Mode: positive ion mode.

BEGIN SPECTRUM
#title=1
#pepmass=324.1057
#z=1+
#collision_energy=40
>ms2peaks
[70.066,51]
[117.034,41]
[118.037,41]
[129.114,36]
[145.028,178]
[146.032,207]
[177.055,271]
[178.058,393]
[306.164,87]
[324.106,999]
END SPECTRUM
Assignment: Fragments with one fitting formula: 129.114 C5H13N4+, 70.066 C4H8N+. Observed at 5.2 min.

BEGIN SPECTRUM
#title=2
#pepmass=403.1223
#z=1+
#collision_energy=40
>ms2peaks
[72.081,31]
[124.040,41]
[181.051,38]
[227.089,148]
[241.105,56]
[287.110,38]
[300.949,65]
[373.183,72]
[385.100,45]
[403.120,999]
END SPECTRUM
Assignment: Precursor loses C6H8O6 to 227.089. Fragments with one fitting formula: 124.040 C6H6NO2+, 72.081 C4H10N+. The spectrum may be mixed. Observed at 5.2 min.

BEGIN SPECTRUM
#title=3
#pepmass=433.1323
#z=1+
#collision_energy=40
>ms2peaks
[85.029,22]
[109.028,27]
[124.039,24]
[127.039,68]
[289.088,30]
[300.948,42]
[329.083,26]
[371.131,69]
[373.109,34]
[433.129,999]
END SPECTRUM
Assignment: Precursor loses C12H20O10 to 109.028. Fragments with one fitting formula: 85.029 C4H5O2+. Observed at 5.2 min.

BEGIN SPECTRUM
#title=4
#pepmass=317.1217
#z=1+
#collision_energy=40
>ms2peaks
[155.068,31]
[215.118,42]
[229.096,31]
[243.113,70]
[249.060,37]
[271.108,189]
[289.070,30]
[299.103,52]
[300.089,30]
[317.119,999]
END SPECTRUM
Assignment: Precursor loses C5H8 to 249.060, C6H10O5 to 155.068. Observed at 5.2 min.

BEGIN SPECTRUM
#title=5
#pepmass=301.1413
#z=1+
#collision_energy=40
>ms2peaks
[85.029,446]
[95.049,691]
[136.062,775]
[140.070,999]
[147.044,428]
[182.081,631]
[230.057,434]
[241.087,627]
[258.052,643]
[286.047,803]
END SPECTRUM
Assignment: Fragments with one fitting formula: 95.049 C6H7O+, 85.029 C4H5O2+. The spectrum may be mixed. Observed at 5.2 min.

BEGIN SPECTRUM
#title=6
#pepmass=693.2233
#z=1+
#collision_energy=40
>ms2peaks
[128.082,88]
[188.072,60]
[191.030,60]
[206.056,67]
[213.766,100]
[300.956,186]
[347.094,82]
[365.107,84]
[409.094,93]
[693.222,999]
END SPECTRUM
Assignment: Ion formula probably C27H42NaO19+. This scan alone may not settle the call. Observed at 5.2 min.

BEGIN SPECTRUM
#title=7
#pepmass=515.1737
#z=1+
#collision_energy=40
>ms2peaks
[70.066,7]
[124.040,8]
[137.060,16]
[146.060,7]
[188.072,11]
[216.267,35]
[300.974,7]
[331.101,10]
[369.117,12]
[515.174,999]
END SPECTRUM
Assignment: Precursor loses C6H10O4 to 369.117. Fragments with one fitting formula: 124.040 C6H6NO2+, 70.066 C4H8N+. Observed at 5.2 min.

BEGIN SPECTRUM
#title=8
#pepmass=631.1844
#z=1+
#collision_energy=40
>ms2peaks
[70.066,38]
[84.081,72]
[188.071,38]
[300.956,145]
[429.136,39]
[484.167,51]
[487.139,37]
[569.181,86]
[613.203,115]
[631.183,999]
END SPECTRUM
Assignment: Fragments with one fitting formula: 84.081 C5H10N+, 70.066 C4H8N+. Observed at 5.2 min.

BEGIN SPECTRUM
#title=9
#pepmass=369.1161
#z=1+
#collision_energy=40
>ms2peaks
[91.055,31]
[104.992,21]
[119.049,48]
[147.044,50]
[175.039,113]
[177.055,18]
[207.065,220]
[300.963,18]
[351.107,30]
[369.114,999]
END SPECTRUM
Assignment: Precursor loses H2O to 351.107. Fragments with one fitting formula: 91.055 C7H7+. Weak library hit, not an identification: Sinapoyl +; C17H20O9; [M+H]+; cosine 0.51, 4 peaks. Observed at 5.2 min.

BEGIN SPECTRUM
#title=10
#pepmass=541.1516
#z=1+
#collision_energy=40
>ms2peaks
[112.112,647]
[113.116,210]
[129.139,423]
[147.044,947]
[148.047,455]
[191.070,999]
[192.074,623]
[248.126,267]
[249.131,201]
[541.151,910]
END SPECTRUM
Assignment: Fragments with one fitting formula: 129.139 C7H17N2+, 112.112 C7H14N+. Tentative formulas, best first: C20H33N2O11S2+ 0.20. The spectrum may be mixed. Observed at 5.3 min.

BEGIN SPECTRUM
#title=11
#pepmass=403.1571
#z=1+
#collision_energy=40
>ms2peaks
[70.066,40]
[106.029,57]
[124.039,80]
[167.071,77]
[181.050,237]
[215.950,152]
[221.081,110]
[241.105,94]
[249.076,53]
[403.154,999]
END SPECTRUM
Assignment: Precursor loses C6H10O5 to 241.105. Fragments with one fitting formula: 167.071 C9H11O3+, 70.066 C4H8N+. The spectrum may be mixed. Observed at 5.3 min.

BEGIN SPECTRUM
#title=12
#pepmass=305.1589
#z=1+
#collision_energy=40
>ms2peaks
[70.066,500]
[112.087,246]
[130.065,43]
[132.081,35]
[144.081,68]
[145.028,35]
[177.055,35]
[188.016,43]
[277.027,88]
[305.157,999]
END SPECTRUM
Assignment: Fragments with one fitting formula: 144.081 C10H10N+, 132.081 C9H10N+, 130.065 C9H8N+, 112.087 C5H10N3+, 70.066 C4H8N+. Observed at 5.3 min.

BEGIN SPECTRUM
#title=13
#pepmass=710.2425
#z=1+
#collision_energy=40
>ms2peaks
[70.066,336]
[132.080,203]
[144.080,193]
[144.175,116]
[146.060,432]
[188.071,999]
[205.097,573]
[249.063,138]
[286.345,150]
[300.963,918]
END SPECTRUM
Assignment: Fragments with one fitting formula: 144.175 C9H22N+, 70.066 C4H8N+. The spectrum may be mixed. Observed at 5.3 min.

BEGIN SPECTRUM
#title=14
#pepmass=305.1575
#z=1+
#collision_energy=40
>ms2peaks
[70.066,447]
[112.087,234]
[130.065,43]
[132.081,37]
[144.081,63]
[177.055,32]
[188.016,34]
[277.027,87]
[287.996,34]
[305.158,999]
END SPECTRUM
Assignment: Fragments with one fitting formula: 132.081 C9H10N+, 112.087 C5H10N3+, 70.066 C4H8N+. Observed at 5.3 min.

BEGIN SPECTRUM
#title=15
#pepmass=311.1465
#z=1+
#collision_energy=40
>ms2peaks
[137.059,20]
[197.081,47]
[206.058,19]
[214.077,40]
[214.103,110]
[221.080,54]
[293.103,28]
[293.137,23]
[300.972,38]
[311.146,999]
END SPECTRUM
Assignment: Precursor loses H2O to 293.137. Observed at 5.3 min.

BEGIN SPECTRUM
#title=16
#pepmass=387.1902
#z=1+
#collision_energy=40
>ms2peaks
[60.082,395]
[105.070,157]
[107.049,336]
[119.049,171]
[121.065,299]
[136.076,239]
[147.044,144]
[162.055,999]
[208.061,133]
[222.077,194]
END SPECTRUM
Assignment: C21H27N2O5+; most likely C21H27N2O5 as [M]+. No structure assigned. Likely class: Carboxylic acids and derivatives. Confidence 0.88. Observed at 5.3 min.
Possible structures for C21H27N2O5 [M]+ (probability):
  C[N+](C)(C)C(Cc1ccc(O)cc1)C(=O)NC(Cc1ccc(O)cc1)C(=O)O (in silico) (0.22)
  something else (0.78)
Peak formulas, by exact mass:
  222.077 C11H12NO4+
  208.061 C10H10NO4+
  162.055 C9H8NO2+
  147.044 C9H7O2+
  136.076 C8H10NO+
  121.065 C8H9O+
  119.049 C8H7O+
  107.049 C7H7O+
  105.070 C8H9+
  60.082 C3H10N+

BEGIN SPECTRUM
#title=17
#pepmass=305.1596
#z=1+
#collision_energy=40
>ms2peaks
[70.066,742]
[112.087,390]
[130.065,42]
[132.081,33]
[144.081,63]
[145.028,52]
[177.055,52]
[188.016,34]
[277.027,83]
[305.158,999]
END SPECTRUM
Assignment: Fragments with one fitting formula: 144.081 C10H10N+, 130.065 C9H8N+, 112.087 C5H10N3+, 70.066 C4H8N+. Observed at 5.3 min.

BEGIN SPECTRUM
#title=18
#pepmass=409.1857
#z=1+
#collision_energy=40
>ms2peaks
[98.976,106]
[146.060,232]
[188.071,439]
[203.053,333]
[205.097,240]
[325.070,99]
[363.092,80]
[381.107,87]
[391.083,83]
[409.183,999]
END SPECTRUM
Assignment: Reads as calcium adduct ion (CaC15H33N2O8+). Confidence 0.54. Observed at 5.3 min.

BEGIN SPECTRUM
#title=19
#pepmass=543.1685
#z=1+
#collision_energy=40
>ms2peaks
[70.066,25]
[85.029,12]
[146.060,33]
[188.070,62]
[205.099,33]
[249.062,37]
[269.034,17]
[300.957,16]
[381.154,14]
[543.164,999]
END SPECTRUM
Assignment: Fragments with one fitting formula: 85.029 C4H5O2+, 70.066 C4H8N+. Observed at 5.3 min.

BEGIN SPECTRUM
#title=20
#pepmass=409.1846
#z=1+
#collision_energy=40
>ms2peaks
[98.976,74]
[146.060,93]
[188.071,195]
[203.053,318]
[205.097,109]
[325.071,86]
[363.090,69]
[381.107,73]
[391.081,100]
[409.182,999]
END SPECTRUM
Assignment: Not annotated. Observed at 5.3 min.

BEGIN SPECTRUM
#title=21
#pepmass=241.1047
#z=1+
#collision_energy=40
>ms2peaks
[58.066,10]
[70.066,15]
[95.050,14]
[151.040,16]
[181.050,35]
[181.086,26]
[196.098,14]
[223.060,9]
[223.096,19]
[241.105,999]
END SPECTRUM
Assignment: Fragments with one fitting formula: 70.066 C4H8N+. Observed at 5.3 min.

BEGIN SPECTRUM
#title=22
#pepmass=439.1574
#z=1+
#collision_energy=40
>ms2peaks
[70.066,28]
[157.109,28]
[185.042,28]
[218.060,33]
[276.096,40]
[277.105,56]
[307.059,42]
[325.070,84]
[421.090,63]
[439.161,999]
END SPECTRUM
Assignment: Precursor loses C6H10O5 to 277.105. Fragments with one fitting formula: 157.109 C6H13N4O+, 70.066 C4H8N+. Observed at 5.3 min.

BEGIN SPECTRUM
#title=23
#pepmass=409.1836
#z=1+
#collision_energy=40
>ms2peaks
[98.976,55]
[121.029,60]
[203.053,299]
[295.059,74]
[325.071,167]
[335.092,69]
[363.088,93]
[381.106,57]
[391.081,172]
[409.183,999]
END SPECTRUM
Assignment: Ion formula probably C19H30NaO8+. The call may need more than this one scan. Observed at 5.3 min.

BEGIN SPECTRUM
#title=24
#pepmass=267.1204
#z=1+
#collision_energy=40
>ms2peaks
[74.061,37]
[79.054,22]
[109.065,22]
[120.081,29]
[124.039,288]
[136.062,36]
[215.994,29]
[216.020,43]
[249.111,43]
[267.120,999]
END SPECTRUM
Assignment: Precursor loses H2O to 249.111. Fragments with one fitting formula: 120.081 C8H10N+, 79.054 C6H7+, 74.061 C3H8NO+. Observed at 5.3 min.

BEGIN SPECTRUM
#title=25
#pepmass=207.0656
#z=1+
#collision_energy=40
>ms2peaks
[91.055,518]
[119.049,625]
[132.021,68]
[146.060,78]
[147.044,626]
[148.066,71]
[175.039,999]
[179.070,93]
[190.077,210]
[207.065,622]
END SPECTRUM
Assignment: [M+H-H2O]+ of C11H12O5, probably Sinapic acid, COc1cc(C=CC(=O)O)cc(OC)c1O. Likely class: Cinnamic acids and derivatives. Confidence 0.81. Observed at 5.3 min.
Possible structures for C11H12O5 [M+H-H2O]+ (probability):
  Sinapic acid, COc1cc(C=CC(=O)O)cc(OC)c1O (0.81)
  something else (0.19)
Peak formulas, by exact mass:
  207.065 precursor
  179.070 C10H11O3+ loss of CO
  175.039 C10H7O3+ loss of CH4O
  147.044 C9H7O2+ coumaroyl acylium
  119.049 C8H7O+ loss of C3H4O3
  91.055 C7H7+ benzyl/tropylium

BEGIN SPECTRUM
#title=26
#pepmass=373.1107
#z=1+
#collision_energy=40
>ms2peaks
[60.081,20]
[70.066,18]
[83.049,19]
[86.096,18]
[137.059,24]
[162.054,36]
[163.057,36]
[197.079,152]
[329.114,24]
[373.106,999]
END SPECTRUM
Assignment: Precursor loses C6H8O6 to 197.079. Fragments with one fitting formula: 86.096 C5H12N+, 70.066 C4H8N+, 60.081 C3H10N+. Observed at 5.3 min.

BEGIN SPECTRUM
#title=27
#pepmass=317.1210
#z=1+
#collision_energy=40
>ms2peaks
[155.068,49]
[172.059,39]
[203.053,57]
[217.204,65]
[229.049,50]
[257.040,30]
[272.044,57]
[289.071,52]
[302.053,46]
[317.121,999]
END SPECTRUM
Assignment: Precursor loses C6H10O5 to 155.068. Observed at 5.3 min.

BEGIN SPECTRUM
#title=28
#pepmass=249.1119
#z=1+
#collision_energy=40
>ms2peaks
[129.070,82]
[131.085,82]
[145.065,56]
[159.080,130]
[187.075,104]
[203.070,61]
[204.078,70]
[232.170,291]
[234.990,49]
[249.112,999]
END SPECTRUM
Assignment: The ion is C14H17O4+. This scan alone may not settle the call. Confidence 0.98. The spectrum may be mixed. Observed at 5.3 min.
Peak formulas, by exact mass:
  249.112 precursor
  204.078 C12H12O3+•
  203.070 C12H11O3+ loss of C2H6O
  159.080 C11H11O+ loss of C3H6O3
  145.065 C10H9O+
  131.085 C10H11+
  129.070 C10H9+

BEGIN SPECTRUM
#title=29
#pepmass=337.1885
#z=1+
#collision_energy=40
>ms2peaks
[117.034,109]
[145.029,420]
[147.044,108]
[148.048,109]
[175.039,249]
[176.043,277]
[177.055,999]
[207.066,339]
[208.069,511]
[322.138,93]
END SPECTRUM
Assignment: Tentatively Sinapoylagmatine, COc1cc(C=CC(=O)NCCCCN=C(N)N)cc(OC)c1O (C16H24N4O4, [M+H]+). Likely class: Cinnamic acids and derivatives. This scan alone may not settle the call. Confidence 0.59. Observed at 5.3 min.
Possible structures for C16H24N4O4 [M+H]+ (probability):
  Sinapoylagmatine, COc1cc(C=CC(=O)NCCCCN=C(N)N)cc(OC)c1O (0.59)
  something else (0.41)
Peak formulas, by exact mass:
  207.066 C11H11O4+
  177.055 C10H9O3+
  175.039 C10H7O3+
  147.044 C9H7O2+
  145.029 C9H5O2+
  117.034 C8H5O+

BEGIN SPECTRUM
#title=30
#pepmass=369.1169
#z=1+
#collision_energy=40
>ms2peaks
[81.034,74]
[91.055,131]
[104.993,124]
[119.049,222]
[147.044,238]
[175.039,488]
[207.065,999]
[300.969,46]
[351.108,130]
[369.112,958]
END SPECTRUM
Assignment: Precursor loses H2O to 351.108, C6H10O5 to 207.065. Fragments with one fitting formula: 91.055 C7H7+, 81.034 C5H5O+. Observed at 5.3 min.

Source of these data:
Source: Triticum aestivum
Acquired on: Thermo Q Exactive HF-X Orbitrap
Sample: material: grain; extract: 80% methanol; strain: Zhengmai 7698; method: positive polarity, C18; chromatography: Reversed phase; Thermo Hypersil GOLD C18 (100 x 2.1mm, 1.9um); sample source: wheat grains
Dataset: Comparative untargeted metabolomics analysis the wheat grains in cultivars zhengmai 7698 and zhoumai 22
